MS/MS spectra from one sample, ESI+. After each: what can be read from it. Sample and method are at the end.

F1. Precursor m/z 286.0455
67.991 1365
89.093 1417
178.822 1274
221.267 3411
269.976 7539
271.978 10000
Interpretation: Reads as inorganic or metal-containing ion. A better scan would help confirm this. (p = 0.78). Elutes at 949 s.

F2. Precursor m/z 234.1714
57.071 2480 C4H9+
95.061 2109 C5H7N2+
96.056 529 C4H6N3+
98.097 361
120.056 913 C6H6N3+
137.082 6885 C6H9N4+ loss of C6H11N
161.082 10000 C8H9N4+ loss of C4H11N
170.035 378
178.109 3794 C8H12N5+ loss of C4H8
179.092 600
193.145 693 C10H17N4+ loss of C2H3N
211.027 1355
227.022 2489
234.172 1780 C12H20N5+ precursor
Interpretation: Ion C12H20N5+, likely [M+H]+ of C12H19N5; structure open. (p = 0.75). Elutes at 949 s.

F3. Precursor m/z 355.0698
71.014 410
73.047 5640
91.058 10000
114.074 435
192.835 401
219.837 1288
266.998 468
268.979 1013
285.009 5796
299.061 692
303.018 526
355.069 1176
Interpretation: Reads as siloxane background ion. (p = 0.95). Elutes at 951 s.

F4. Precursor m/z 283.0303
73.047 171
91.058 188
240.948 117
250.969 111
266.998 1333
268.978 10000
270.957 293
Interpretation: Reads as inorganic or metal-containing ion. (p = 0.80). Elutes at 952 s.

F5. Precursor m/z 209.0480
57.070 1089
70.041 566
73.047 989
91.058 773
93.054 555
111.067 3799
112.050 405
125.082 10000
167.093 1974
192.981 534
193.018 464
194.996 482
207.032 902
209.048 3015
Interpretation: Fragments with one fitting formula: 111.067 C4H7N4+, 70.041 C2H4N3+, 57.070 C4H9+. Elutes at 953 s.

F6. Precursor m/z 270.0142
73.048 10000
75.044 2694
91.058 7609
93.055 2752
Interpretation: Reads as siloxane background ion. A better scan would help confirm this. (p = 0.93). Elutes at 954 s.

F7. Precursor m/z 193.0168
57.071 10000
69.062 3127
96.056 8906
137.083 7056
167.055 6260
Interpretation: Reads as siloxane background ion. A better scan would help confirm this. (p = 0.93). Elutes at 954 s.

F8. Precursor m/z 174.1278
88.022 1544
118.065 594 C8H8N+ loss of C4H8
132.081 2629 C9H10N+ loss of C3H6
159.105 995 C11H13N+•
167.056 782
174.128 10000 C12H16N+ precursor
Interpretation: [M+H]+ of C12H15N; best candidate, uncertain: 2,2,4-Trimethyl-1,2-dihydroquinoline, CC1=CC(C)(C)Nc2ccccc21. (p = 0.65). Elutes at 959 s.
Structure candidates for C12H15N [M+H]+, most likely first: 2,2,4-Trimethyl-1,2-dihydroquinoline, CC1=CC(C)(C)Nc2ccccc21: 0.65; something else: 0.35

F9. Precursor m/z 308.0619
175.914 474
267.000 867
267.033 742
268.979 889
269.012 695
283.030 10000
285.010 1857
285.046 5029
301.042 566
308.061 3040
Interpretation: Reads as metal adduct ion. (p = 0.62). Elutes at 959 s.

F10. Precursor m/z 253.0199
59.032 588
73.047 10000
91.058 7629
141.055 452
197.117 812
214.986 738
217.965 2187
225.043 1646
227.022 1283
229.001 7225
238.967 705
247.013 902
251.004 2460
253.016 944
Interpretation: Reads as iron adduct ion (FeC7H17O4S+). (p = 0.92). Elutes at 960 s.

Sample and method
Source given for the study: environmental samples
Instrument: Q Exactive HF
Study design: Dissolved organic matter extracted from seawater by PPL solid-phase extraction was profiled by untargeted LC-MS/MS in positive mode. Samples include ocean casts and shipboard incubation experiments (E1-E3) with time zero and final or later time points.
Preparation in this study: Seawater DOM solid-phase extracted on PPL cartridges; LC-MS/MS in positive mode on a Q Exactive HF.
Sample: method: LC-MS/MS positive mode, Q Exactive HF; setting: incubation experiment E3; extract: PPL solid-phase extraction; material: seawater dissolved organic matter
Project: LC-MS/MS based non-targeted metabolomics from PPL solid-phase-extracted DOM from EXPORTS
